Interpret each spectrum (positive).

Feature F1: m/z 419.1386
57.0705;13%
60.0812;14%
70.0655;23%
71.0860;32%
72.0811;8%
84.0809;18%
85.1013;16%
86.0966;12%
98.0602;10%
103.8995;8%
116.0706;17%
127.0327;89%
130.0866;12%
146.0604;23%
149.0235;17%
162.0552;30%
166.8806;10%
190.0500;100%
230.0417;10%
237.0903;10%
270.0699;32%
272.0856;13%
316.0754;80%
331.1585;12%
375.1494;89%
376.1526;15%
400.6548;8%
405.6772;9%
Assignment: Mass differences fit CO2 to 375.1494. By mass alone: 130.0866 C6H12NO2+, 116.0706 C5H10NO2+, 98.0602 C5H8NO+, 86.0966 C5H12N+, 85.1013 C6H13+, 84.0809 C5H10N+, 72.0811 C4H10N+, 71.0860 C5H11+, 70.0655 C4H8N+, 60.0812 C3H10N+. Often a marker: 84.0809 (lysine or pipecolate immonium), 70.0655 (proline immonium); isomers are possible. Tentative formulas, best first: C19H23N4O5S+ 0.37. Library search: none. Retention 46 s.

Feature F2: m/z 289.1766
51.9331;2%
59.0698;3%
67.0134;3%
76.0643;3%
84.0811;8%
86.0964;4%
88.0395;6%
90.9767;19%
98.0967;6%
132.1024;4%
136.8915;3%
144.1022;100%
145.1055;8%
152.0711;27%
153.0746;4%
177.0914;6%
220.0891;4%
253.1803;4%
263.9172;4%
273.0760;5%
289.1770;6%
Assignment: By mass alone: 144.1022 C7H14NO2+, 98.0967 C6H12N+, 88.0395 C3H6NO2+, 84.0811 C5H10N+. Tentative formulas, best first: C13H25N2O5+ 0.40. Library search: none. Retention 84 s.

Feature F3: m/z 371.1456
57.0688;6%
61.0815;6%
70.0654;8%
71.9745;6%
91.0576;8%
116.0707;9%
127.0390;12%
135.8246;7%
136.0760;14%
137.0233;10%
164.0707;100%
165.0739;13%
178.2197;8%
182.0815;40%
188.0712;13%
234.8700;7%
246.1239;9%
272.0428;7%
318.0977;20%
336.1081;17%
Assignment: Ion formula C16H23N2O8+; adduct and structure open. This scan alone may not settle the call. Retention 85 s.
Annotated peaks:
- 70.0654 C4H8N+
- 116.0707 C5H10NO2+
- 127.0390 C6H7O3+
- 136.0760 C8H10NO+
- 137.0233 C7H5O3+
- 164.0707 C9H10NO2+
- 182.0815 C9H12NO3+
- 188.0712 C11H10NO2+
- 318.0977 C16H16NO6+
- 336.1081 C16H18NO7+

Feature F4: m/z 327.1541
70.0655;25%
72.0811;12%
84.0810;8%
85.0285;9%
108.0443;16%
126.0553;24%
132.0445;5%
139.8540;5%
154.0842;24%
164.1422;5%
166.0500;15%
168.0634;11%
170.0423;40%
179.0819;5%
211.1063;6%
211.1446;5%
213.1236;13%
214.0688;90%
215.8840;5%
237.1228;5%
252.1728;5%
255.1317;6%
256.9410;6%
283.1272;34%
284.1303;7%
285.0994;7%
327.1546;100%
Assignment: Ion formula probably C13H24N2NaO6+. Retention 64 s.
Annotated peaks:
- 70.0655 C4H8N+
- 72.0811 C4H10N+
- 84.0810 C5H10N+
- 85.0285 C4H5O2+
- 108.0443 C6H6NO+
- 126.0553 C6H8NO2+
- 132.0445 C8H6NO+
- 154.0842 C6H13NNaO2+
- 164.1422 C9H19NNa+
- 166.0500 C8H8NO3+
- 168.0634 C6H11NNaO3+
- 170.0423 C5H9NNaO4+
- 179.0819 C9H11N2O2+
- 211.1063 C8H16N2NaO3+
- 211.1446 C11H19N2O2+
- 213.1236 C10H17N2O3+
- 214.0688 C7H13NNaO5+
- 255.1317 C10H20N2NaO4+
- 283.1272 C11H20N2NaO5+
- 327.1546 C13H24N2NaO6+ precursor

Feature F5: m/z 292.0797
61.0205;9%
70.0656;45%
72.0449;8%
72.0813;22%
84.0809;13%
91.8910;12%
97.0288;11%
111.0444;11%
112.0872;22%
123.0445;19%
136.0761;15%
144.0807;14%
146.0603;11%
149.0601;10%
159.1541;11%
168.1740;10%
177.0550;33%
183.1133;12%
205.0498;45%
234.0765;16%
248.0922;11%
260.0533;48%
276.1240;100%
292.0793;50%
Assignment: Ion C12H15NNaO6+, likely [M+Na]+ of C12H15NO6; structure open. Another ion of the same compound would help confirm this. Retention 70 s.
Annotated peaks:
- 70.0656 C4H8N+
- 72.0449 C3H6NO+
- 72.0813 C4H10N+
- 84.0809 C5H10N+
- 97.0288 C5H5O2+
- 111.0444 C6H7O2+
- 123.0445 C7H7O2+
- 136.0761 C8H10NO+
- 144.0807 C10H10N+
- 146.0603 C9H8NO+
- 149.0601 C9H9O2+
- 177.0550 C10H9O3+
- 205.0498 C11H9O4+
- 234.0765 C12H12NO4+
- 260.0533 C11H11NNaO5+
- 292.0793 C12H15NNaO6+ precursor

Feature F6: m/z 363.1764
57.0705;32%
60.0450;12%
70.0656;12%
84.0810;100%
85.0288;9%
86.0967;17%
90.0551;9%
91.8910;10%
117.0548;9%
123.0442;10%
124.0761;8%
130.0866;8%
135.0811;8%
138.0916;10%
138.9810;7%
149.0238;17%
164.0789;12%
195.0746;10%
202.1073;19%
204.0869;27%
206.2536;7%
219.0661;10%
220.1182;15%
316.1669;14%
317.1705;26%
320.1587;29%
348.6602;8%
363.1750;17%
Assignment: Mass differences fit CH2O2 to 317.1705. Tentative formulas, best first: C15H27N2O8+ 0.90. If right, neutral C15H26N2O8, [M+H]+. Assuming C15H27N2O8+: fragments: 317.1705 C14H25N2O6+, 220.1182 C9H18NO5+, 219.0661 C12H11O4+, 204.0869 C8H14NO5+, 202.1073 C9H16NO4+, 149.0238 C8H5O3+, 138.0916 C8H12NO+, 135.0811 C9H11O+, 130.0866 C6H12NO2+, 124.0761 C7H10NO+, 123.0442 C7H7O2+, 117.0548 C5H9O3+, 90.0551 C3H8NO2+, 86.0967 C5H12N+, 85.0288 C4H5O2+, 84.0810 C5H10N+, 70.0656 C4H8N+, 60.0450 C2H6NO+, 57.0705 C4H9+. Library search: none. Retention 111 s.

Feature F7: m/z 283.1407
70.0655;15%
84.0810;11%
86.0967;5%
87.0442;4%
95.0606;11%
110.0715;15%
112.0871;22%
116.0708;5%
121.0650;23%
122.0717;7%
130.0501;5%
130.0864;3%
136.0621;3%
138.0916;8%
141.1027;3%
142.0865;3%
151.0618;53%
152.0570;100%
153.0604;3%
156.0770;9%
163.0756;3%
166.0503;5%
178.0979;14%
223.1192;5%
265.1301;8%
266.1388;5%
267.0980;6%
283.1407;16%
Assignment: Ion C12H19N4O4+, likely [M+H]+ of C12H18N4O4; structure open. Likely class: Carboxylic acids and derivatives. Retention 22 s.
Annotated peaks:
- 70.0655 C4H8N+
- 84.0810 C5H10N+
- 86.0967 C5H12N+
- 87.0442 C4H7O2+
- 95.0606 C5H7N2+
- 110.0715 C5H8N3+
- 112.0871 C5H10N3+
- 116.0708 C5H10NO2+
- 121.0650 C8H9O+
- 122.0717 C6H8N3+
- 130.0501 C5H8NO3+
- 138.0916 C8H12NO+
- 151.0618 C6H7N4O+
- 156.0770 C6H10N3O2+
- 166.0503 C8H8NO3+
- 178.0979 C9H12N3O+
- 223.1192 C10H15N4O2+
- 265.1301 C12H17N4O3+
- 283.1407 C12H19N4O4+ precursor
Ranked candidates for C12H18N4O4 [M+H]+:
- CC(=O)NC(CCC(=O)NCCc1cnc[nH]1)C(=O)O 0.49
- CC(=O)NC(CCC(=O)O)C(=O)NCCc1cnc[nH]1 (in silico) 0.03
- other 0.48

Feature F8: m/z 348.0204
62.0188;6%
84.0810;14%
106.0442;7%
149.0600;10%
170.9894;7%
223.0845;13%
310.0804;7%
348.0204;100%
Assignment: Ion formula C11H11N5NaO3S2+; adduct and structure open. Another ion of the same compound would help confirm this. Retention 91 s.

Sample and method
Organism or sample type: Mus musculus
Instrument: Q Exactive
Preparation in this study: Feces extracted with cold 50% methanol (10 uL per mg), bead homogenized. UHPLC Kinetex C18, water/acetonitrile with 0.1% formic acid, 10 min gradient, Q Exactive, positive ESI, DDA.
Method: C18 positive mode DDA Q Exactive
Material: feces
Title: Maternal Infant Mouse Antibiotics
